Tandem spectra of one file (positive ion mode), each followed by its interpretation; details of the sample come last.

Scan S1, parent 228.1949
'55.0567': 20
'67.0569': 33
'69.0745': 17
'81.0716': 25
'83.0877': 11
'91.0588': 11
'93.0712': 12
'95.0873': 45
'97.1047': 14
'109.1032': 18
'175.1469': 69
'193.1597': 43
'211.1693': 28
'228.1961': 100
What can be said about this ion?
Ion formula C13H26NO2+; adduct and structure open. A better scan would help confirm this. Elutes at 35 s.

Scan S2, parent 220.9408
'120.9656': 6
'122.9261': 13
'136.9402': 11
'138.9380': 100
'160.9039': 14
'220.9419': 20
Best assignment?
Reads as inorganic or metal-containing ion. Confidence 0.80. Elutes at 30 s.

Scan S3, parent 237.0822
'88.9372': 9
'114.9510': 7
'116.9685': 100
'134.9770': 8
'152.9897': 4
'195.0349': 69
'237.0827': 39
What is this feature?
Likely calcium adduct ion: CaC8H21O3S+. Confidence 0.93. Elutes at 59 s.

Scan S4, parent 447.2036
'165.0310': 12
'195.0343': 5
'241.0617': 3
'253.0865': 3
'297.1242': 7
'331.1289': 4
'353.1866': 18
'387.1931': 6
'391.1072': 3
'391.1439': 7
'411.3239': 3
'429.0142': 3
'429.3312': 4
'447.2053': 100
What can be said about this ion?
Mass differences fit C4H8 to 391.1439. No formula scored well. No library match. Elutes at 53 s.

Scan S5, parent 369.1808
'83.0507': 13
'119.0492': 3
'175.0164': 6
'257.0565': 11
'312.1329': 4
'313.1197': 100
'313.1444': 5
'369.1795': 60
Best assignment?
Ion formula probably C21H25N2O4+. Confidence 0.73. Elutes at 54 s.
Peaks:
369.1795 C21H25N2O4+ (precursor)
313.1444 C19H21O4+ (C2H4N2 lost)
313.1197 C17H17N2O4+ (C4H8 lost)
257.0565 C13H9N2O4+ (C8H16 lost)

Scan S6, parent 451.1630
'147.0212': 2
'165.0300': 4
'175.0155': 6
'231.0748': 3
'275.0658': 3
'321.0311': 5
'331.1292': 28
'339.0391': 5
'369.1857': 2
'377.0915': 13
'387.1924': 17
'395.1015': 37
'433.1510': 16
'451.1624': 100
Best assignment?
Mass differences fit C4H8 to 395.1015. Ranked ion formulas (unconfirmed): C21H28N2O7P+ (84% of fragment height). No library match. Elutes at 57 s.

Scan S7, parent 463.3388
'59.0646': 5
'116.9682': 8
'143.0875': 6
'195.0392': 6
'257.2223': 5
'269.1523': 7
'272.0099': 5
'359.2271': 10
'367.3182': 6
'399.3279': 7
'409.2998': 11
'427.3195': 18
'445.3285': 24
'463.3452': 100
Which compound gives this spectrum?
Ion formula probably C28H47O5+. A better scan would help confirm this. Elutes at 54 s.

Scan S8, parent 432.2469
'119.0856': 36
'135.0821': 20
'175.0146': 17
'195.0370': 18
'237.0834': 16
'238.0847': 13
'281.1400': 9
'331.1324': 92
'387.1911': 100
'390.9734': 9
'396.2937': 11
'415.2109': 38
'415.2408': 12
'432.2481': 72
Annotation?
Mass differences fit C2H7N to 387.1911. By mass alone: 119.0856 C9H11+. No formula scored well. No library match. Elutes at 47 s.

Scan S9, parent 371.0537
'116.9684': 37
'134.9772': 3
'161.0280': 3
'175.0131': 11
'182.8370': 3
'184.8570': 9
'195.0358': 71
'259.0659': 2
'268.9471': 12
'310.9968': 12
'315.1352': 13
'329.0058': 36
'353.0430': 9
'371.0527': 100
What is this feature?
Reads as metal adduct ion. Confidence 0.78. Elutes at 59 s.

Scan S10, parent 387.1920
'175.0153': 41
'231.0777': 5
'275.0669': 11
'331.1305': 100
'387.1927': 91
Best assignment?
Mass differences fit C4H8 to 331.1305. Ranked ion formulas (unconfirmed): C19H32O6P+ (83% of fragment height). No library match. Elutes at 46 s.

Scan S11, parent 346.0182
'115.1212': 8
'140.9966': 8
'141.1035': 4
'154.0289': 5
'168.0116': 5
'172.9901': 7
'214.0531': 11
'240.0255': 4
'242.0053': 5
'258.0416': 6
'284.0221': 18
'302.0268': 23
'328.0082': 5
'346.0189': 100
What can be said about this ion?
Reads as metal adduct ion. Confidence 0.65. Elutes at 56 s.

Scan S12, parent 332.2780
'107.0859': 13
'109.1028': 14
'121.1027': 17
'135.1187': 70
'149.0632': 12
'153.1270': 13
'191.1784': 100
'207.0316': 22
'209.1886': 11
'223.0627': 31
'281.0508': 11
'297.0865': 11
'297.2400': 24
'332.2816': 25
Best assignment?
By mass alone: 107.0859 C8H11+. No formula scored well. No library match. Elutes at 56 s.

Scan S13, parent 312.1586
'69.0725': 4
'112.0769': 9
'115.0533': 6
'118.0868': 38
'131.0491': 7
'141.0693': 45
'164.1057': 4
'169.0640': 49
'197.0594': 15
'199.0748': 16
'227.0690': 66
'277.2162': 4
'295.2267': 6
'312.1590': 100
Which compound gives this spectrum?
Ion formula probably C19H22NO3+. The call may need more than this one scan. Confidence 0.56. Elutes at 51 s.
Peaks:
312.1590 C19H22NO3+ (precursor)
199.0748 C13H11O2+ (C6H11NO lost)
197.0594 C13H9O2+ (C6H13NO lost)
141.0693 C11H9+ (C8H13NO3 lost)
131.0491 C9H7O+ (C10H15NO2 lost)
118.0868 C5H12NO2+ (C14H10O lost)
112.0769 C6H10NO+
Candidates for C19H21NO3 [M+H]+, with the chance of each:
0.33 Piperettine, O=C(C=CC=CC=Cc1ccc2c(c1)OCO2)N1CCCCC1
0.67 none of these

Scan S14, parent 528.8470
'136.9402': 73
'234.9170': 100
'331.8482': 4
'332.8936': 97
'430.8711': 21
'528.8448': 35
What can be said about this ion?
Reads as inorganic or metal-containing ion. Confidence 0.80. Elutes at 31 s.

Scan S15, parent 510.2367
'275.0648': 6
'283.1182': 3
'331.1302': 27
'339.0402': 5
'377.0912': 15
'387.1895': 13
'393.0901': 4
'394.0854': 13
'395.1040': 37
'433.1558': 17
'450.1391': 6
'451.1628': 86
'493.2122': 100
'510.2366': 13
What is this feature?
Ion formula probably C22H42NO8P2+. A better scan would help confirm this. Confidence 0.63. Elutes at 58 s.
Peaks:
510.2366 C22H42NO8P2+ (precursor)
493.2122 C22H39O8P2+ (NH3 lost)
451.1628 C19H33O8P2+ (C3H9N lost)
433.1558 C19H31O7P2+ (C3H11NO lost)
395.1040 C15H25O8P2+ (C7H17N lost)
339.0402 C11H17O8P2+ (C11H25N lost)

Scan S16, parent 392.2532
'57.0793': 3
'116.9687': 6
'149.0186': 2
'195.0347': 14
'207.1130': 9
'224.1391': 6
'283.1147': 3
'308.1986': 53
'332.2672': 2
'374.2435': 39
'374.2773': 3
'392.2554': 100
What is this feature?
C21H34N3O4+; most likely C21H33N3O4 as [M+H]+. No structure assigned. Likely class: Benzene and substituted derivatives. A better scan would help confirm this. Confidence 0.89. Elutes at 54 s.
Peaks:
392.2554 C21H34N3O4+ (precursor)
374.2435 C21H32N3O3+ (H2O lost)
308.1986 C16H26N3O3+ (C5H8O lost)
224.1391 C11H18N3O2+ (C10H16O2 lost)
207.1130 C11H15N2O2+ (C10H19NO2 lost)

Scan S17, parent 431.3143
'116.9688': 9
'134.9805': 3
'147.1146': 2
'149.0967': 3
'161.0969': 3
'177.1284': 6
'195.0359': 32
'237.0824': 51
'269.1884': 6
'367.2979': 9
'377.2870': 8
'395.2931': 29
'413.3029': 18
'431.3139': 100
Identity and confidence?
Ion formula probably C27H43O4+. A better scan would help confirm this. Elutes at 44 s.

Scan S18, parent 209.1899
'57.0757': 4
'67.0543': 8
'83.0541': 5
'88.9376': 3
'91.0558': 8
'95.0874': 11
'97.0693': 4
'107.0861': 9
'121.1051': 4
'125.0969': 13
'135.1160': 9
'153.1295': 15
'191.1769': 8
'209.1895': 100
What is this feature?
Ion formula C14H25O+; adduct and structure open. A better scan would help confirm this. Elutes at 56 s.

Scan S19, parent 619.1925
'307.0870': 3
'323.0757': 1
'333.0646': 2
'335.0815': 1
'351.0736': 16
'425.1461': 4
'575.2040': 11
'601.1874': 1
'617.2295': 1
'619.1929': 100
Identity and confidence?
Ion formula probably C33H32KN4O6+. This ion alone may not settle the call. Confidence 0.65. Elutes at 35 s.
Peaks:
619.1929 C33H32KN4O6+ (precursor)
601.1874 C33H30KN4O5+ (H2O lost)
575.2040 C32H32KN4O4+ (CO2 lost)
323.0757 C11H16KN4O5+
307.0870 C21H11N2O+

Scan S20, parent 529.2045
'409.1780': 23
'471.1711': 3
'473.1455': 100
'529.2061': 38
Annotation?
Mass differences fit C4H8 to 473.1455. Ranked ion formulas (unconfirmed): C27H30N4NaO6+ (87% of fragment height). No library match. Elutes at 58 s.

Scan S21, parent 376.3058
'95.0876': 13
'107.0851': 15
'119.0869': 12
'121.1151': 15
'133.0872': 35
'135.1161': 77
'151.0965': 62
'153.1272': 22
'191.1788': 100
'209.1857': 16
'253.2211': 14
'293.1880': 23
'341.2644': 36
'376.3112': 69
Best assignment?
Ranked ion formulas (unconfirmed): C20H42NO5+ (52% of fragment height). Assuming C20H42NO5+: assigned ions: 191.1788 C14H23+, 153.1272 C10H17O+, 151.0965 C6H15O4+, 135.1161 C10H15+, 107.0851 C8H11+. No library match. Elutes at 57 s.

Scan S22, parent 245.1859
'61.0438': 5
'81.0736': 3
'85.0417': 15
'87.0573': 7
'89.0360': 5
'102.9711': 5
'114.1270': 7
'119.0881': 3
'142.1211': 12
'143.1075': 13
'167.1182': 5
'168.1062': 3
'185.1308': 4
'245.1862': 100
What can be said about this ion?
Ion formula probably C12H25N2O3+. Elutes at 36 s.

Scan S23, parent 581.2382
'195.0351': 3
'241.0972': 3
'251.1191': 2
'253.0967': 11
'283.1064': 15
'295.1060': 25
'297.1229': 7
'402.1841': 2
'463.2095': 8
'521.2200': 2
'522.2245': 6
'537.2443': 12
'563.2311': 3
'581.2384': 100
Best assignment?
C33H33N4O6+; most likely C33H32N4O6 as [M+H]+. No structure assigned. Likely class: Tetrapyrroles and derivatives. Confidence 0.72. Elutes at 37 s.
Peaks:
581.2384 C33H33N4O6+ (precursor)
563.2311 C33H31N4O5+ (H2O lost)
522.2245 C31H30N4O4+•
521.2200 C31H29N4O4+ (C2H4O2 lost)
463.2095 C26H29N3O5+•
297.1229 C17H17N2O3+
283.1064 C13H17NO6+•
253.0967 C15H13N2O2+
251.1191 C16H15N2O+
241.0972 C14H13N2O2+
Candidates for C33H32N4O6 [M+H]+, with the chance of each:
0.07 C#CC1=C(C)C(=O)NC1=Cc1[nH]c(C=C2N=C(C=C3NC(=O)C(C=C)=C3C)C(C)=C2CCC(=O)O)c(CCC(=O)O)c1C (in silico)
0.03 C=CC1=C(C)C(=Cc2[nH]c(C=C3NC(=O)C(C=CC(=O)O)=C3C)c(C)c2C=C)N=C1C=C1NC(=O)C(CCC(=O)O)=C1C (in silico)
0.90 none of these

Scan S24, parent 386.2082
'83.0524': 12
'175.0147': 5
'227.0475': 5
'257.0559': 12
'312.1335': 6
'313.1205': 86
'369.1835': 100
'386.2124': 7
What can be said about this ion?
Ion formula probably C19H33NO5P+. Confidence 0.57. Elutes at 57 s.
Peaks:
386.2124 C19H33NO5P+ (precursor)
369.1835 C19H30O5P+ (NH3 lost)
313.1205 C15H22O5P+ (C4H11N lost)
227.0475 C10H12O4P+ (C9H21NO lost)
175.0147 C6H8O4P+

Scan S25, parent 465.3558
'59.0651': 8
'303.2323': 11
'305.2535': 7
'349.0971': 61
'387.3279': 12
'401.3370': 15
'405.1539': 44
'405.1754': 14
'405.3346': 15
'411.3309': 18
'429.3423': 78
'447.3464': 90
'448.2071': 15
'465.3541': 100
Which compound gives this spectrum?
Mass differences fit H2O to 447.3464, C2H4O2 to 405.3346. No formula scored well. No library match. Elutes at 57 s.

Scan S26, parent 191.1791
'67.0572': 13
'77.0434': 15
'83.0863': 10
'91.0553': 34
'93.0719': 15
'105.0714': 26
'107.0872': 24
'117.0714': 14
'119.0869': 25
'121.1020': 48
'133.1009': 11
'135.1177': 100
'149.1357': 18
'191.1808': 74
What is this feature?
Ion formula C14H23+; adduct and structure open. A better scan would help confirm this. Confidence 0.98. Elutes at 54 s.
Peaks:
191.1808 C14H23+ (precursor)
135.1177 C10H15+ (C4H8 lost)
133.1009 C10H13+ (C4H10 lost)
121.1020 C9H13+ (C5H10 lost)
91.0553 C7H7+ (C7H16 lost)
83.0863 C6H11+ (C8H12 lost)

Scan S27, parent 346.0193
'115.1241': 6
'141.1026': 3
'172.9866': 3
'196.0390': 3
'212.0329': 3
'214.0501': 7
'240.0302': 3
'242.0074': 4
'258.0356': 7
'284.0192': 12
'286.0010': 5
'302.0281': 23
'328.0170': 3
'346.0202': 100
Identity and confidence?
Reads as metal adduct ion. Confidence 0.65. Elutes at 33 s.

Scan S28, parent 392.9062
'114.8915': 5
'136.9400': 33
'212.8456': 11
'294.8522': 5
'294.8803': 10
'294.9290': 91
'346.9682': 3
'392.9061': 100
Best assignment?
Reads as inorganic or metal-containing ion. Confidence 0.80. Elutes at 31 s.

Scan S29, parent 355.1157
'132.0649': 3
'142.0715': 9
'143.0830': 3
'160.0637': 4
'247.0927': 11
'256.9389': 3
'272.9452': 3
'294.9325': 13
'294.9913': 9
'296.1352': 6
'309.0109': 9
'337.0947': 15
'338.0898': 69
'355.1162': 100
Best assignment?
Mass differences fit NH3 to 338.0898. Ranked ion formulas (unconfirmed): C12H23N2O8S+ (44% of fragment height). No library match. Elutes at 30 s.

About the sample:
Organism listed for the study: Homo sapiens/Rattus norvegicus
Method: QTOF positive mode
Title: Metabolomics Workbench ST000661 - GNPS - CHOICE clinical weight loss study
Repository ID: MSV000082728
